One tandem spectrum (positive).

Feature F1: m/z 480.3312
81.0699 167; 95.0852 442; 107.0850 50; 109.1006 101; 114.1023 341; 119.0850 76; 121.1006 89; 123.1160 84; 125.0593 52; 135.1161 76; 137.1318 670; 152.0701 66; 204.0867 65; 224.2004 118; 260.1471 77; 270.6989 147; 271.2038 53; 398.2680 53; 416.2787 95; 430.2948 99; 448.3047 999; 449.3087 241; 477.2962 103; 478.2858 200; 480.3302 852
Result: Best ion formula, uncertain: C27H46NO6+. Estimated probability 0.64. Observed at 7.9 min.
Assigned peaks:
- m/z 480.3302 precursor
- m/z 448.3047 C26H42NO5+ (CH4O lost)
- m/z 430.2948 C26H40NO4+ (CH6O2 lost)
- m/z 416.2787 C25H38NO4+ (C2H8O2 lost)
- m/z 398.2680 C25H36NO3+ (C2H10O3 lost)
- m/z 271.2038 C19H27O+
- m/z 260.1471 C12H22NO5+
- m/z 224.2004 C14H26NO+
- m/z 204.0867 C8H14NO5+
- m/z 152.0701 C8H10NO2+
- m/z 135.1161 C10H15+
- m/z 125.0593 C7H9O2+
- m/z 119.0850 C9H11+
- m/z 109.1006 C8H13+
- m/z 107.0850 C8H11+
- m/z 95.0852 C7H11+
- m/z 81.0699 C6H9+

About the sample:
Species: Dictyonella (sponge)
Method: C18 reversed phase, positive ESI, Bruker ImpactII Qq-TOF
Extract: dichloromethane-methanol (1:1)
Setting: Solomon Islands
Material: frozen sponge tissue
Project: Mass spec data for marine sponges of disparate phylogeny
Tags: Marine sponge, Natural products
Repository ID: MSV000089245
